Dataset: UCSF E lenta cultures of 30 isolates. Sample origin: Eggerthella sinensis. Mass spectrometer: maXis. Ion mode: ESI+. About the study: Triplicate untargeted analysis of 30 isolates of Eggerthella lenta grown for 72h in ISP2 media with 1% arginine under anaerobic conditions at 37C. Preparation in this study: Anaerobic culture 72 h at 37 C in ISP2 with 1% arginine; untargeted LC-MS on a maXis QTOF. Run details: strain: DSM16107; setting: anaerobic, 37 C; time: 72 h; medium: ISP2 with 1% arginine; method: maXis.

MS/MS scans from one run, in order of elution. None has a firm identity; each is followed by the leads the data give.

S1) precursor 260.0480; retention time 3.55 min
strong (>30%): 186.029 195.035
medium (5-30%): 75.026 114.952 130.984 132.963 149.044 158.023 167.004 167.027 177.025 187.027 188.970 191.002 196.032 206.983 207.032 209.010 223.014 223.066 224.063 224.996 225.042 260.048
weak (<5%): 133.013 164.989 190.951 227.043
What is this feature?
Reads as metal adduct ion.

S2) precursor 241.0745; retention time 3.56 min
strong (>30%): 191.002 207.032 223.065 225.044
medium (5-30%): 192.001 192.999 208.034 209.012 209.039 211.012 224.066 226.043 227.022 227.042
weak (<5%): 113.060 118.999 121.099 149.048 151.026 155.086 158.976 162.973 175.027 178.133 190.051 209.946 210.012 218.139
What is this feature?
Reads as siloxane background ion.

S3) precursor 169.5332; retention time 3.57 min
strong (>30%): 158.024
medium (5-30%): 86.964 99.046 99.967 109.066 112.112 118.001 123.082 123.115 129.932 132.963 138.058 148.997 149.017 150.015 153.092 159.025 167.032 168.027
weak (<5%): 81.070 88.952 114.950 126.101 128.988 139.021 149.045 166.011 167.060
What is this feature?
Unassigned.

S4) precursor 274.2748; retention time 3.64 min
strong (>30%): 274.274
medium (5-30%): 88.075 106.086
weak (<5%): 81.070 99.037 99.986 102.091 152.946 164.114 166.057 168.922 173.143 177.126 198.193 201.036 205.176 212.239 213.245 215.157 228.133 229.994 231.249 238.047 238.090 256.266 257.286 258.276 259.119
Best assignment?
Ion formula C16H36NO2+; adduct and structure open.

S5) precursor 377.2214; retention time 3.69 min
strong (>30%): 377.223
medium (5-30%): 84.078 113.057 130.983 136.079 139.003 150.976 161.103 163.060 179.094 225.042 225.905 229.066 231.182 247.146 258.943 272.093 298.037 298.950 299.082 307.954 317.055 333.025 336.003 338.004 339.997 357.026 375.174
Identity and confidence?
Ion formula probably C22H30N2NaO2+. This ion alone may not settle the call.

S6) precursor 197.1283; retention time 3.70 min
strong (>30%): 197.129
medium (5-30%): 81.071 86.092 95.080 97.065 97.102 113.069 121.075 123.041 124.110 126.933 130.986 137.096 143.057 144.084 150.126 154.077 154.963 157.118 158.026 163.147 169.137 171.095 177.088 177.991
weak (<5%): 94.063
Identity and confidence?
Ion formula probably C10H17N2O2+. This scan alone may not settle the call. Some main peaks are unassigned, so the spectrum may be mixed.

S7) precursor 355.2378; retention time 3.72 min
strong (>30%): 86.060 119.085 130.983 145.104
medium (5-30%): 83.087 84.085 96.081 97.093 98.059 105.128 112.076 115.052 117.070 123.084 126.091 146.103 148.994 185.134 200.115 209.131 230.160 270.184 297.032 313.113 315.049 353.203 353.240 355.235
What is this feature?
Ion formula probably C22H31N2O2+. This scan alone may not settle the call.

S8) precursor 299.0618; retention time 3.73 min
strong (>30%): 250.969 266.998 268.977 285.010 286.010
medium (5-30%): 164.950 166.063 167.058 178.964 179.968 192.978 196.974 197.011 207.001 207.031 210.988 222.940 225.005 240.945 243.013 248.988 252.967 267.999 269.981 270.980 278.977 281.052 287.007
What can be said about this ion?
Neutral losses: H2O to 281.052.

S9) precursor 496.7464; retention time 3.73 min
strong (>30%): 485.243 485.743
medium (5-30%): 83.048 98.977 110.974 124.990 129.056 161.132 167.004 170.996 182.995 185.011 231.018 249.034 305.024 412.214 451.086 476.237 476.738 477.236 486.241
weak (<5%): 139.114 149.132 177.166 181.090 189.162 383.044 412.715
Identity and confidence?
Neutral losses: HF to 476.738. Fragments with one fitting formula: 161.132 C12H17+, 129.056 C6H9O3+.

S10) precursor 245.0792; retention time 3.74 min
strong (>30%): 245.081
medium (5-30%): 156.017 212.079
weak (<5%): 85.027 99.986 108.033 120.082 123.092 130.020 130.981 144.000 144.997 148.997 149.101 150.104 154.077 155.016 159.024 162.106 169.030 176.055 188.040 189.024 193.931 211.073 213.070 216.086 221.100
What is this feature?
Fragments with one fitting formula: 123.092 C7H11N2+.

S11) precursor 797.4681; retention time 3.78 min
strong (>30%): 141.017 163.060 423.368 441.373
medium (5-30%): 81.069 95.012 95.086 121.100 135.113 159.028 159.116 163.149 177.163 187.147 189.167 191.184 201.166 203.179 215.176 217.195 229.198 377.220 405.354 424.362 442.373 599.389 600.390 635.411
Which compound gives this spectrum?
Ion formula probably C42H69O14+. This scan alone may not settle the call.
Chance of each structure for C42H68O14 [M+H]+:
- Soyasaponin III, CC1(C)CC(O)C2(C)CCC3(C)C(=CCC4C5(C)CCC(OC6OC(C(=O)O)C(O)C(O)C6OC6OC(CO)C(O)C(O)C6O)C(C)(CO)C5CCC43C)C2C1, p=0.15
- none of these, p=0.85
Assigned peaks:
- m/z 81.069 C6H9+
- m/z 95.012 C5H3O2+
- m/z 95.086 C7H11+
- m/z 141.017 C6H5O4+
- m/z 163.060 C6H11O5+
- m/z 163.149 C12H19+
- m/z 177.163 C13H21+
- m/z 203.179 C15H23+
- m/z 217.195 C16H25+
- m/z 377.220 C18H33O8+
- m/z 405.354 C30H45+
- m/z 441.373 C30H49O2+
- m/z 600.390 C32H56O10+•

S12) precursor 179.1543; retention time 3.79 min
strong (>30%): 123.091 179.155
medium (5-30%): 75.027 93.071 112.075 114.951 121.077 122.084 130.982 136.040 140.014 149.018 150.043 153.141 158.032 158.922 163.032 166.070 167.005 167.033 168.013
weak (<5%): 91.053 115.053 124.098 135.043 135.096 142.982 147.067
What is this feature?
Likely formula C11H18N2 ([M+H]+, ion C11H19N2+).

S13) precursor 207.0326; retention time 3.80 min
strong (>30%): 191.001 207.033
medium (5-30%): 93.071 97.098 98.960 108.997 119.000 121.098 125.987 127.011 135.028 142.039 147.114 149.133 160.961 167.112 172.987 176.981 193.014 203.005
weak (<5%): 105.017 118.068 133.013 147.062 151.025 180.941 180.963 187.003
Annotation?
Unassigned.

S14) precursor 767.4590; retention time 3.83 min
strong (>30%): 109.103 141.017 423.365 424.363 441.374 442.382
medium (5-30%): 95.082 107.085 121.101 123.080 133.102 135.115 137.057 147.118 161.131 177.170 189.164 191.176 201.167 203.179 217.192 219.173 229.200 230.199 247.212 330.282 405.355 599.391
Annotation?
Ion formula C41H67O13+; adduct and structure open. This scan alone may not settle the call.

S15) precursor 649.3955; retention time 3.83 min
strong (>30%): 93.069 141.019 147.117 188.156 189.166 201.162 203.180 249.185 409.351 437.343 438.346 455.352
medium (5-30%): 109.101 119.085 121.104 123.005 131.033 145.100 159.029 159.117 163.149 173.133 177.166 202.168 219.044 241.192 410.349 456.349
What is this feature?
Likely formula C36H56O10 ([M+H]+, ion C36H57O10+).
Assigned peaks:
- m/z 109.101 C8H13+
- m/z 119.085 C9H11+
- m/z 141.019 C6H5O4+
- m/z 147.117 C11H15+
- m/z 159.029 C6H7O5+
- m/z 159.117 C12H15+
- m/z 163.149 C12H19+
- m/z 173.133 C13H17+
- m/z 188.156 C14H20+•
- m/z 203.180 C15H23+
- m/z 249.185 C16H25O2+
- m/z 437.343 C30H45O2+
- m/z 455.352 C30H47O3+

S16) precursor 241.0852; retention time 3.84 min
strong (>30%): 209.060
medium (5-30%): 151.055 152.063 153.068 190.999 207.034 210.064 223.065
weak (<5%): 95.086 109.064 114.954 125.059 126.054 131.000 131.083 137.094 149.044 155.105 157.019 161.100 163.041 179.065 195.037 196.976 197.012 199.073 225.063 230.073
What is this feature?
Likely formula C15H12O3 ([M+H]+, ion C15H13O3+). This scan alone may not settle the call.
Chance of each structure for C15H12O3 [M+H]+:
- Methyl 2-benzoylbenzoate, COC(=O)c1ccccc1C(=O)c1ccccc1, p=0.28
- methyl 2-(4-formylphenyl)benzoate, COC(=O)c1ccccc1-c1ccc(C=O)cc1, p=0.03
- none of these, p=0.69
Assigned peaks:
- m/z 151.055 C12H7+
- m/z 209.060 C14H9O2+

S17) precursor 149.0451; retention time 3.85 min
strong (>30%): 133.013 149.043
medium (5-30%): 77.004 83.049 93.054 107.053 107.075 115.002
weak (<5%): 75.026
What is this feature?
Ion formula probably C5H9O5+.
Assigned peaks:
- m/z 93.054 C3H9O3+
- m/z 115.002 C4H3O4+
- m/z 133.013 C4H5O5+
- m/z 149.043 C5H9O5+ precursor

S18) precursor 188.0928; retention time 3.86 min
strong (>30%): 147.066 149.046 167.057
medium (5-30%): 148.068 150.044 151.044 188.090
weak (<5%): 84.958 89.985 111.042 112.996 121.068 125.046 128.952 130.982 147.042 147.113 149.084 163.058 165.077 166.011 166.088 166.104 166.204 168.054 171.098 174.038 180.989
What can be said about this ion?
Reads as siloxane background ion.

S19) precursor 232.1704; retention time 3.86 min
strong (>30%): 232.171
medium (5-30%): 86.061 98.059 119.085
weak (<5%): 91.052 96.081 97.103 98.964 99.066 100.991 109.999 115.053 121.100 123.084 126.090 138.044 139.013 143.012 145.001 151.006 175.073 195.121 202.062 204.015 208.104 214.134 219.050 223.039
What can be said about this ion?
Ion formula C15H22NO+; adduct and structure open.
